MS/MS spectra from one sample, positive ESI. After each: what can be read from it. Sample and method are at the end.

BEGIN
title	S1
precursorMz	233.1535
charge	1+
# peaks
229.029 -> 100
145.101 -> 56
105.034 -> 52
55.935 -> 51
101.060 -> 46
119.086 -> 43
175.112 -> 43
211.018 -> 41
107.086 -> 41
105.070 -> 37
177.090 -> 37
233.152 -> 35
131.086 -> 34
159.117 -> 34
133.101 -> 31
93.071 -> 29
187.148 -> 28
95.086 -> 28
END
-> Likely formula C15H20O2 ([M+H]+, ion C15H21O2+). RT = 3.0 min.
Peak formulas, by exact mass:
m/z 93.071 C7H9+ (C8H12O2 lost)
m/z 95.086 C7H11+ (C8H10O2 lost)
m/z 101.060 C5H9O2+ (C10H12 lost)
m/z 105.034 C7H5O+ (C8H16O lost)
m/z 105.070 C8H9+ (C7H12O2 lost)
m/z 107.086 C8H11+ (C7H10O2 lost)
m/z 119.086 C9H11+ (C6H10O2 lost)
m/z 175.112 C12H15O+ (C3H6O lost)
m/z 187.148 C14H19+ (CH2O2 lost)
m/z 233.152 precursor

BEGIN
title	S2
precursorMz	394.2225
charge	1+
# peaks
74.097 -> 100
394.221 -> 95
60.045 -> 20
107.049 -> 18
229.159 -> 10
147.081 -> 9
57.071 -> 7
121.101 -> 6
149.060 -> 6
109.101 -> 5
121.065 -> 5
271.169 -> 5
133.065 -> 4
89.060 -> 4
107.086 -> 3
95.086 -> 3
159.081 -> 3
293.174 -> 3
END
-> Tentative composition C21H32NO6+. RT = 3.0 min.
Peak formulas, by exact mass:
m/z 57.071 C4H9+
m/z 60.045 C2H6NO+
m/z 74.097 C4H12N+
m/z 107.049 C7H7O+
m/z 109.101 C8H13+
m/z 121.065 C8H9O+
m/z 133.065 C9H9O+
m/z 147.081 C10H11O+
m/z 149.060 C9H9O2+
m/z 229.159 C16H21O+ (C5H11NO5 lost)
m/z 271.169 C18H23O2+ (C3H9NO4 lost)
m/z 394.221 precursor

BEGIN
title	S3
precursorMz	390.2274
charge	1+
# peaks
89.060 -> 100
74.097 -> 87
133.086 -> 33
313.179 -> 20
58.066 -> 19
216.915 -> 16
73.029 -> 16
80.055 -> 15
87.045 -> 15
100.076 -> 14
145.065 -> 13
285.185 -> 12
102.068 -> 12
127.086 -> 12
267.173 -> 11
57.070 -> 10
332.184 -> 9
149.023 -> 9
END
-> Tentative composition C22H32NO5+. RT = 3.0 min.
Peak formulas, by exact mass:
m/z 57.070 C4H9+
m/z 73.029 C3H5O2+
m/z 87.045 C4H7O2+
m/z 145.065 C10H9O+
m/z 149.023 C8H5O3+
m/z 285.185 C19H25O2+ (C3H7NO3 lost)

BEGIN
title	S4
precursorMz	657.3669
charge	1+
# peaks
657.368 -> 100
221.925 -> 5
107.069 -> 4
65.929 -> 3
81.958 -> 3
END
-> Tentative composition C28H58NaO15+. Another ion of the same compound would help confirm this. RT = 3.0 min

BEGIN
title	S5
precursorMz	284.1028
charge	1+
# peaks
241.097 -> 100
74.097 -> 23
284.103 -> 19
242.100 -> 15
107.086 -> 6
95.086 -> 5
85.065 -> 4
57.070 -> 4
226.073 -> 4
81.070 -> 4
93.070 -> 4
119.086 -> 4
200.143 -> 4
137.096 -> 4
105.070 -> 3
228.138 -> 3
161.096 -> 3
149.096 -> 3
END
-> Tentative composition C15H14N3O3+. RT = 2.8 min.
Peak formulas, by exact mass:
m/z 85.065 C5H9O+ (C10H5N3O2 lost)
m/z 241.097 C14H13N2O2+ (HNCO lost)
m/z 284.103 precursor

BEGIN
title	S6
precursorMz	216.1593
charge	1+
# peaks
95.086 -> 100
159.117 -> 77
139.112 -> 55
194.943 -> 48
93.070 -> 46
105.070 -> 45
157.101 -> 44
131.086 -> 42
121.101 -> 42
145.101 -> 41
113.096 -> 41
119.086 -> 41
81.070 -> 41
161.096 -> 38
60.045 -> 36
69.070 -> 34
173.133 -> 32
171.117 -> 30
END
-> Tentative composition C11H22NO3+. RT = 2.9 min.
Peak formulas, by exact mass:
m/z 69.070 C5H9+ (C6H13NO3 lost)
m/z 81.070 C6H9+ (C5H13NO3 lost)
m/z 93.070 C7H9+ (C4H13NO3 lost)
m/z 95.086 C7H11+ (C4H11NO3 lost)
m/z 105.070 C8H9+ (C3H13NO3 lost)
m/z 113.096 C7H13O+ (C4H9NO2 lost)
m/z 119.086 C9H11+ (C2H11NO3 lost)
m/z 139.112 C9H15O+ (C2H7NO2 lost)

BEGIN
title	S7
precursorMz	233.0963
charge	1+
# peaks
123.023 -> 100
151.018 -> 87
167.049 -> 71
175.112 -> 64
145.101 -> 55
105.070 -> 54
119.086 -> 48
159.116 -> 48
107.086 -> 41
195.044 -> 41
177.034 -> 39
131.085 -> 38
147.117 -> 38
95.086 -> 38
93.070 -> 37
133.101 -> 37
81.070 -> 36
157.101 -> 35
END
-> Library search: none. Formula: undetermined. Precursor loses C4H8 to 177.034. Fragments with one fitting formula: 157.101 C12H13+, 107.086 C8H11+, 95.086 C7H11+, 93.070 C7H9+, 81.070 C6H9+. RT = 2.7 min

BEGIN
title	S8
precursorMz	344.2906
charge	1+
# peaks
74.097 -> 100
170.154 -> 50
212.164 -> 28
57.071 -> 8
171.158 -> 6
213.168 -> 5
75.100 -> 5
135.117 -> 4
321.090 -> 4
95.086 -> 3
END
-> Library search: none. Ranked ion formulas (unconfirmed): C18H38N3O3+ (score 0.67, explains 65%). The first would be C18H37N3O3 as [M+H]+. If C18H38N3O3+: peaks explained: 212.164 C12H22NO2+, 170.154 C10H20NO+, 135.117 C10H15+, 74.097 C4H12N+, 57.071 C4H9+. RT = 3.1 min

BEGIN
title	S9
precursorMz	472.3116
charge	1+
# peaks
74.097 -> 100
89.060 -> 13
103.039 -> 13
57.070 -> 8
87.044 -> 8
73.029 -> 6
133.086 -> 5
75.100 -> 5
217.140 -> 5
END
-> Tentative composition C21H46NO10+. Another ion of the same compound would help confirm this. RT = 2.5 min.
Peak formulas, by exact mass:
m/z 57.070 C4H9+
m/z 73.029 C3H5O2+
m/z 74.097 C4H12N+
m/z 87.044 C4H7O2+
m/z 89.060 C4H9O2+
m/z 103.039 C4H7O3+

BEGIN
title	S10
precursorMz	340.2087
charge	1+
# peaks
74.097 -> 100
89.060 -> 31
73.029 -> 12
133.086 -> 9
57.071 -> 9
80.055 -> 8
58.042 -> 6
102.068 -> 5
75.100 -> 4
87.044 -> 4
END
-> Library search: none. Formula: undetermined. Fragments with one fitting formula: 89.060 C4H9O2+, 74.097 C4H12N+, 73.029 C3H5O2+. Possible markers: 89.060 (polyethylene glycol unit). RT = 3.1 min

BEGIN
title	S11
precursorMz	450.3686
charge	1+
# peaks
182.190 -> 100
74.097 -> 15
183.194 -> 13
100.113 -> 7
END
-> Tentative composition C26H48N3O3+. This scan alone may not settle the call. RT = 2.8 min.
Peak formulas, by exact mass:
m/z 74.097 C4H12N+
m/z 100.113 C6H14N+
m/z 182.190 C12H24N+

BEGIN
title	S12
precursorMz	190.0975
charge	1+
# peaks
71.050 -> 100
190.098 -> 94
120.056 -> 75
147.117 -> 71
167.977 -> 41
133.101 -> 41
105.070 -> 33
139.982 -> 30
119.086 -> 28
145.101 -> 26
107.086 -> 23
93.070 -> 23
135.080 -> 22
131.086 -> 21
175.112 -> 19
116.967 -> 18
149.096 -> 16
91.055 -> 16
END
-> Likely formula C10H11N3O ([M+H]+, ion C10H12N3O+). RT = 3.1 min.
Peak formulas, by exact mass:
m/z 71.050 C4H7O+ (C6H5N3 lost)
m/z 91.055 C7H7+ (C3H5N3O lost)
m/z 93.070 C7H9+ (C3H3N3O lost)
m/z 105.070 C8H9+ (C2H3N3O lost)
m/z 107.086 C8H11+ (C2HN3O lost)
m/z 119.086 C9H11+ (CHN3O lost)
m/z 120.056 C6H6N3+ (C4H6O lost)
m/z 135.080 C9H11O+ (CHN3 lost)
m/z 190.098 precursor

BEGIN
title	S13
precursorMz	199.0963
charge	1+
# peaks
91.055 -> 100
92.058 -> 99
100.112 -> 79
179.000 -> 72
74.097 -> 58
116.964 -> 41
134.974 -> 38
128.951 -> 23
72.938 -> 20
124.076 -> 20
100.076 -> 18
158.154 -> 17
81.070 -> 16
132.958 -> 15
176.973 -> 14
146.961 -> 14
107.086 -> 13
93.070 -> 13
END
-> The ion is C10H15O4+. Much of the strong signal is not assigned to this ion. RT = 2.7 min

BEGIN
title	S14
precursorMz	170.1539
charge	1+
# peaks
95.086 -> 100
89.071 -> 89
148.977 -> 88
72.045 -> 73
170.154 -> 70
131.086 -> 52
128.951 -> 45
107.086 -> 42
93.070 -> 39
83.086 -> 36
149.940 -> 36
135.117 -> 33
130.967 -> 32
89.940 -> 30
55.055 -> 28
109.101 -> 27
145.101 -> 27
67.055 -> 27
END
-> The ion is C10H20NO+. RT = 3.1 min

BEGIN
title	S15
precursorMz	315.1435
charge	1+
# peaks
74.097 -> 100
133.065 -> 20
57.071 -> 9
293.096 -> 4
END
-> Likely formula C15H22O7 ([M+H]+, ion C15H23O7+). Much of the strong signal is not assigned to this ion. RT = 2.7 min

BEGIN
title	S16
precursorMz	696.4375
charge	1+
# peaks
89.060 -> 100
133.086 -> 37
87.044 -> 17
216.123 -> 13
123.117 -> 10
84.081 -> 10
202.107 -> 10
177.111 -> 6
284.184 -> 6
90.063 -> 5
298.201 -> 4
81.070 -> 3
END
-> [M+NH4]+ of C30H62O16, probably HO-PEG15-OH, OCCOCCOCCOCCOCCOCCOCCOCCOCCOCCOCCOCCOCCOCCOCCO. Class: Organooxygen compounds. RT = 2.8 min.
Candidates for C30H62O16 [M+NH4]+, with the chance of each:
HO-PEG15-OH, OCCOCCOCCOCCOCCOCCOCCOCCOCCOCCOCCOCCOCCOCCOCCO 0.84
not listed 0.16
Peak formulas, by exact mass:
m/z 87.044 C4H7O2+
m/z 89.060 C4H9O2+ (piece *CCOCCO)
m/z 123.117 C9H15+
m/z 177.111 C8H17O4+ (piece *CCOCCOCCOCCO)
m/z 202.107 C9H16NO4+
m/z 216.123 C10H18NO4+

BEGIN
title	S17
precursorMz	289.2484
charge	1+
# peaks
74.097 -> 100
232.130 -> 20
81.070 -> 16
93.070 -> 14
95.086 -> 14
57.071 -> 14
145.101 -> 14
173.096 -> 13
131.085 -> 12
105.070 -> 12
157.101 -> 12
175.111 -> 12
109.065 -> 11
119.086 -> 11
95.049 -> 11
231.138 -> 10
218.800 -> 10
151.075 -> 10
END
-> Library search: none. Ranked ion formulas (unconfirmed): C15H33N2O3+ (score 0.44, explains 63%). Fragments with one fitting formula: 81.070 C6H9+, 74.097 C4H12N+. RT = 2.9 min

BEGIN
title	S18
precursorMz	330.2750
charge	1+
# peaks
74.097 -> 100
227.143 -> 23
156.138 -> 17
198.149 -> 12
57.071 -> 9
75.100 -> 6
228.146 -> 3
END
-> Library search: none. Ranked ion formulas (unconfirmed): C17H36N3O3+ (score 0.33, explains 60%). Fragments with one fitting formula: 156.138 C9H18NO+, 74.097 C4H12N+. RT = 2.4 min

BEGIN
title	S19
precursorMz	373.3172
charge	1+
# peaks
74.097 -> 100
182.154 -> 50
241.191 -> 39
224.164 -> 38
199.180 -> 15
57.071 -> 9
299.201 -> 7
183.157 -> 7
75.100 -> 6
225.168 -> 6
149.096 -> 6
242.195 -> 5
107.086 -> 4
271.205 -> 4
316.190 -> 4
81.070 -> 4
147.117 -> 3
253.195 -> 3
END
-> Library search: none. Ranked ion formulas (unconfirmed): C19H41N4O3+ (score 0.36, explains 56%). Fragments with one fitting formula: 149.096 C10H13O+, 74.097 C4H12N+. RT = 3.1 min

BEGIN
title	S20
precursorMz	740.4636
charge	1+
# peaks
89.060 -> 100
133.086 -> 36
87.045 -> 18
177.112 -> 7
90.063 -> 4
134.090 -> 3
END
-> [M+NH4]+ of C32H66O17, probably HO-PEG16-OH, OCCOCCOCCOCCOCCOCCOCCOCCOCCOCCOCCOCCOCCOCCOCCOCCO. Class: Organooxygen compounds. RT = 2.8 min.
Candidates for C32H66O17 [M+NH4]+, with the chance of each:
HO-PEG16-OH, OCCOCCOCCOCCOCCOCCOCCOCCOCCOCCOCCOCCOCCOCCOCCOCCO 0.84
not listed 0.16
Peak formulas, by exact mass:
m/z 87.045 C4H7O2+
m/z 89.060 C4H9O2+ (piece *CCOCCO)
m/z 177.112 C8H17O4+ (piece *CCOCCOCCOCCO)

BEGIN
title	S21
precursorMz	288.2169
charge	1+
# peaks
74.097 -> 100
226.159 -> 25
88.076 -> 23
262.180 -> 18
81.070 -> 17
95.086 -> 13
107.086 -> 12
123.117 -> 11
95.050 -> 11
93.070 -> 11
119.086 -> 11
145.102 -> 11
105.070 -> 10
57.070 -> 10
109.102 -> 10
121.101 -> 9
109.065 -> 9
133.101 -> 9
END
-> Tentative composition C15H30NO4+. RT = 3.1 min.
Peak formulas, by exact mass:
m/z 57.070 C4H9+
m/z 74.097 C4H12N+
m/z 81.070 C6H9+
m/z 88.076 C4H10NO+
m/z 93.070 C7H9+ (C8H21NO4 lost)
m/z 95.050 C6H7O+ (C9H23NO3 lost)
m/z 95.086 C7H11+ (C8H19NO4 lost)
m/z 105.070 C8H9+ (C7H21NO4 lost)
m/z 107.086 C8H11+ (C7H19NO4 lost)
m/z 109.065 C7H9O+ (C8H21NO3 lost)
m/z 109.102 C8H13+ (C7H17NO4 lost)
m/z 119.086 C9H11+ (C6H19NO4 lost)
m/z 123.117 C9H15+ (C6H15NO4 lost)

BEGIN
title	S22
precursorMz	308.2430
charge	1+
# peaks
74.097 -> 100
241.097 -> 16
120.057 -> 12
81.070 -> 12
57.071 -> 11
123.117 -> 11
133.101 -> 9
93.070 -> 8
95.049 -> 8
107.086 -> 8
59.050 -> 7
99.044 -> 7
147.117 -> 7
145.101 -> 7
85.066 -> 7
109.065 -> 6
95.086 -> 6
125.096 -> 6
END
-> Tentative composition C15H34NO5+. RT = 2.9 min.
Peak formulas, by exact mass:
m/z 57.071 C4H9+
m/z 59.050 C3H7O+
m/z 74.097 C4H12N+
m/z 81.070 C6H9+
m/z 85.066 C5H9O+
m/z 93.070 C7H9+
m/z 95.049 C6H7O+
m/z 95.086 C7H11+
m/z 99.044 C5H7O2+
m/z 107.086 C8H11+
m/z 109.065 C7H9O+ (C8H25NO4 lost)
m/z 120.057 C8H8O+•
m/z 123.117 C9H15+ (C6H19NO5 lost)
m/z 125.096 C8H13O+ (C7H21NO4 lost)

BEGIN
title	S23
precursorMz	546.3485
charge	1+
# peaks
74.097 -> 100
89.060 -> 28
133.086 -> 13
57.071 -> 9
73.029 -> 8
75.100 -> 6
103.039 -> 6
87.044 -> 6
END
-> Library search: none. Ranked ion formulas (unconfirmed): C24H52NO12+ (score 0.73, explains 76%). If C24H52NO12+: fragment formulas: 103.039 C4H7O3+, 89.060 C4H9O2+, 87.044 C4H7O2+, 73.029 C3H5O2+, 57.071 C4H9+. RT = 2.5 min

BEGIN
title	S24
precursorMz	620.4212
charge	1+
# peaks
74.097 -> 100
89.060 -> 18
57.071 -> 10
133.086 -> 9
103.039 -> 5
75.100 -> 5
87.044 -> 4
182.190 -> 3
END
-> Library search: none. Formula: undetermined. Fragments with one fitting formula: 103.039 C4H7O3+, 89.060 C4H9O2+, 74.097 C4H12N+. Possible markers: 89.060 (polyethylene glycol unit). RT = 2.7 min

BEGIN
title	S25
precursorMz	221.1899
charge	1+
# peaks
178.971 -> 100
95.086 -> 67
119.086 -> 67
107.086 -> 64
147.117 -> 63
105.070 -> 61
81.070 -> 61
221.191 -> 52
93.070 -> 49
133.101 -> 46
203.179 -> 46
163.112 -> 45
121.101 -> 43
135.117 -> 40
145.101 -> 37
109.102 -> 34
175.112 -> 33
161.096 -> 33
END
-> Likely formula C15H24O ([M+H]+, ion C15H25O+). RT = 2.9 min.
Peak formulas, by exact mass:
m/z 81.070 C6H9+ (C9H16O lost)
m/z 93.070 C7H9+ (C8H16O lost)
m/z 95.086 C7H11+ (C8H14O lost)
m/z 105.070 C8H9+ (C7H16O lost)
m/z 107.086 C8H11+ (C7H14O lost)
m/z 109.102 C8H13+ (C7H12O lost)
m/z 119.086 C9H11+ (C6H14O lost)
m/z 135.117 C10H15+ (C5H10O lost)
m/z 163.112 C11H15O+ (C4H10 lost)
m/z 203.179 C15H23+ (H2O lost)
m/z 221.191 precursor

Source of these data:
Source given for the study: environmental samples
Mass spectrometer: Q Exactive HF
Preparation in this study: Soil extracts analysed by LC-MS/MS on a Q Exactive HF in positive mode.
Setting: forest
Method: positive mode LC-MS/MS, Q Exactive HF
Material: forest soil
Data set: Tuebingen Forest Soil Meta-Metabolome
